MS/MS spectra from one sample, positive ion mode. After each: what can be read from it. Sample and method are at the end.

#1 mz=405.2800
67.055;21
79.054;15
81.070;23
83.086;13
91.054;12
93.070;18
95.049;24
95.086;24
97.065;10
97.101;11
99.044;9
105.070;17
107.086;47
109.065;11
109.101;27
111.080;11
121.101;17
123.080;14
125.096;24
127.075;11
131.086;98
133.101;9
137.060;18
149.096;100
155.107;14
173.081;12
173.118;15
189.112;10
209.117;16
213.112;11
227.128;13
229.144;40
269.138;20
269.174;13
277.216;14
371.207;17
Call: Low-mass fragments fit 133.101 C10H13+, 131.086 C10H11+, 109.101 C8H13+, 107.086 C8H11+, 105.070 C8H9+, 97.101 C7H13+, 95.086 C7H11+, 93.070 C7H9+, 91.054 C7H7+, 83.086 C6H11+, 81.070 C6H9+, 79.054 C6H7+, 67.055 C5H7+. Candidate ion formulas, none certain: C28H37O2+ (score 0.28, explains 78%). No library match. Retention 170 s.

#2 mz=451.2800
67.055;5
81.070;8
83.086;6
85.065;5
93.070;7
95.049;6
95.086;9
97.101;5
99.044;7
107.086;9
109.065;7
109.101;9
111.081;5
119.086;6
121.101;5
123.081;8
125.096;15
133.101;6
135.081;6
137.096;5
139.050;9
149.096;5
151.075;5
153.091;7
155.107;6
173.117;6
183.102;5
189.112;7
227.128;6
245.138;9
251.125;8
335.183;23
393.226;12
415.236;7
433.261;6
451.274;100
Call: Low-mass fragments fit 133.101 C10H13+, 119.086 C9H11+, 109.101 C8H13+, 107.086 C8H11+, 97.101 C7H13+, 95.086 C7H11+, 93.070 C7H9+, 83.086 C6H11+, 81.070 C6H9+, 67.055 C5H7+. Candidate ion formulas, none certain: C24H39N2O6+ (score 0.17, explains 96%). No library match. Retention 171 s.

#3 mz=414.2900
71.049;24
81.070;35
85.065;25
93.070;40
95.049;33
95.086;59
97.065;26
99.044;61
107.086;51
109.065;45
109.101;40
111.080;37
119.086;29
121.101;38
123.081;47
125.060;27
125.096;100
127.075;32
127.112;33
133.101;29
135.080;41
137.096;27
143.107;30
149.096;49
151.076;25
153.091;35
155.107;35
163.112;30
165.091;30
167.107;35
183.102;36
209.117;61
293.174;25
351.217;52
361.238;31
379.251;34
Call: Neutral losses: H2O + NH3 to 379.251. Low-mass fragments fit 133.101 C10H13+, 119.086 C9H11+, 109.101 C8H13+, 107.086 C8H11+, 95.086 C7H11+, 93.070 C7H9+, 81.070 C6H9+. No confident formula. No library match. Retention 171 s.

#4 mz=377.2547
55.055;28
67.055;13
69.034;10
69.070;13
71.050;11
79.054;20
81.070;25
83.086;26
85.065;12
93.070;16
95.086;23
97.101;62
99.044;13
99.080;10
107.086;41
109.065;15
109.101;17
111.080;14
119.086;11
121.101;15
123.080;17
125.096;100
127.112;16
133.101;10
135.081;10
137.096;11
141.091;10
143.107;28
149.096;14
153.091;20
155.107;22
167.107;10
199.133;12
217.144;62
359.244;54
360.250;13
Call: Tentative composition C19H37O7+. Retention 172 s.
Annotated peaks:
  55.055 C4H7+
  67.055 C5H7+
  69.034 C4H5O+
  69.070 C5H9+
  71.050 C4H7O+
  79.054 C6H7+
  81.070 C6H9+
  83.086 C6H11+
  85.065 C5H9O+
  93.070 C7H9+
  95.086 C7H11+
  97.101 C7H13+
  99.044 C5H7O2+
  99.080 C6H11O+
  107.086 C8H11+
  109.065 C7H9O+
  109.101 C8H13+
  111.080 C7H11O+
  119.086 C9H11+
  127.112 C8H15O+
  133.101 C10H13+
  135.081 C9H11O+
  137.096 C9H13O+
  141.091 C8H13O2+
  143.107 C8H15O2+
  149.096 C10H13O+
  153.091 C9H13O2+
  155.107 C9H15O2+
  167.107 C10H15O2+
  199.133 C11H19O3+
  217.144 C11H21O4+
  359.244 C19H35O6+

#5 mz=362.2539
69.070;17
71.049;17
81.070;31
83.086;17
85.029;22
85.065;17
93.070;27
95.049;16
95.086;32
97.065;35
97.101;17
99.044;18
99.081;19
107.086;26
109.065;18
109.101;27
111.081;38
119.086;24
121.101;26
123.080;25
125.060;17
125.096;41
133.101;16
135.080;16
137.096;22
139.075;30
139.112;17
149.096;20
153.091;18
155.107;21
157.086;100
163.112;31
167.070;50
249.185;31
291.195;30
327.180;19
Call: Tentative composition C18H36NO6+. Retention 172 s.
Annotated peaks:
  69.070 C5H9+
  71.049 C4H7O+
  81.070 C6H9+
  83.086 C6H11+
  85.029 C4H5O2+
  85.065 C5H9O+
  93.070 C7H9+
  95.049 C6H7O+
  95.086 C7H11+
  97.065 C6H9O+
  97.101 C7H13+
  99.044 C5H7O2+
  99.081 C6H11O+
  107.086 C8H11+
  109.065 C7H9O+
  109.101 C8H13+
  111.081 C7H11O+
  119.086 C9H11+
  125.060 C7H9O2+
  133.101 C10H13+
  135.080 C9H11O+
  137.096 C9H13O+
  139.075 C8H11O2+
  139.112 C9H15O+
  149.096 C10H13O+
  153.091 C9H13O2+
  155.107 C9H15O2+
  157.086 C8H13O3+
  163.112 C11H15O+
  167.070 C9H11O3+
  249.185 C16H25O2+
  291.195 C18H27O3+
Chance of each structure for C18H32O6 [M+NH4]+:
  delta14-9-PhytoF, CCC(O)C=CC(O)C1CC(O)C(CCCCCCCC(=O)O)O1 0.07
  CCC(CC(C)CC1(CC)CC(CC)C(CC(=O)O)OO1)C(=O)O 0.04
  FA 18:2+4O, CCC(O)C1CC(O)C(C=CC(O)CCCCCCCC(=O)O)O1 0.03
  not listed 0.86

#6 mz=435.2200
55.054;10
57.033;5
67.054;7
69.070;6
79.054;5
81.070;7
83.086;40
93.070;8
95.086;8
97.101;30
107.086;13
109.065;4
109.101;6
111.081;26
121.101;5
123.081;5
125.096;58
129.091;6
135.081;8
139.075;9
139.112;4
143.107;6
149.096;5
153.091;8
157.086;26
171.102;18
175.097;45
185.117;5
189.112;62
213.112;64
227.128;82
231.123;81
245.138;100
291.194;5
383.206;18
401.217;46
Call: Low-mass fragments fit 109.101 C8H13+, 107.086 C8H11+, 97.101 C7H13+, 95.086 C7H11+, 93.070 C7H9+, 83.086 C6H11+, 81.070 C6H9+, 69.070 C5H9+, 67.054 C5H7+, 55.054 C4H7+. Candidate ion formulas, none certain: C20H35O10+ (score 0.23, explains 100%); C24H35O5S+ (score 0.10, explains 100%). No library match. Retention 173 s.

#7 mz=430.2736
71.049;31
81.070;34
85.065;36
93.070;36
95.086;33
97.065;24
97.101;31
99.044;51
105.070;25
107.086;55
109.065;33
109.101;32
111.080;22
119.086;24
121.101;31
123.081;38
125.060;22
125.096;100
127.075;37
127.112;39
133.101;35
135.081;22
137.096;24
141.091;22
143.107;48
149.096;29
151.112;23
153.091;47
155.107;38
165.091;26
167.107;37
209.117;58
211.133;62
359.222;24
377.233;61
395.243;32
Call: Low-mass fragments fit 133.101 C10H13+, 119.086 C9H11+, 109.101 C8H13+, 107.086 C8H11+, 105.070 C8H9+, 97.101 C7H13+, 95.086 C7H11+, 93.070 C7H9+, 81.070 C6H9+. No confident formula. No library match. Retention 173 s.

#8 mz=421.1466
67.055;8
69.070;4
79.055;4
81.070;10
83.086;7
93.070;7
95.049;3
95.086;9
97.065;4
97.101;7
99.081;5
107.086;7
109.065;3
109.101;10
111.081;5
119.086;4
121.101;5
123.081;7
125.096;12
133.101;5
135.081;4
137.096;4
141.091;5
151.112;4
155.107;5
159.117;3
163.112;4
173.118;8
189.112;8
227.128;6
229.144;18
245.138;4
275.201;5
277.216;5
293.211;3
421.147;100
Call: Tentative composition C19H26NaO9+. Another ion of the same compound would help confirm this. Retention 173 s.
Annotated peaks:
  67.055 C5H7+
  69.070 C5H9+
  79.055 C6H7+
  81.070 C6H9+
  83.086 C6H11+
  93.070 C7H9+
  95.049 C6H7O+
  95.086 C7H11+
  97.065 C6H9O+
  97.101 C7H13+
  99.081 C6H11O+
  107.086 C8H11+
  109.065 C7H9O+
  109.101 C8H13+
  111.081 C7H11O+
  119.086 C9H11+
  133.101 C10H13+
  135.081 C9H11O+
  137.096 C9H13O+
  141.091 C8H13O2+
  151.112 C10H15O+
  155.107 C9H15O2+
  159.117 C12H15+
  163.112 C11H15O+
  173.118 C9H17O3+
  189.112 C9H17O4+
  227.128 C12H19O4+
  229.144 C12H21O4+
  421.147 C19H26NaO9+ (precursor)

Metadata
Sample origin: Homo sapiens
MS platform: Q Exactive
Run details: extract: ethanol-water (9:1); material: arm skin swab; method: C18 reverse phase, positive ESI, Q Exactive
Tags: SEED, untargeted metabolomics, fecal
MassIVE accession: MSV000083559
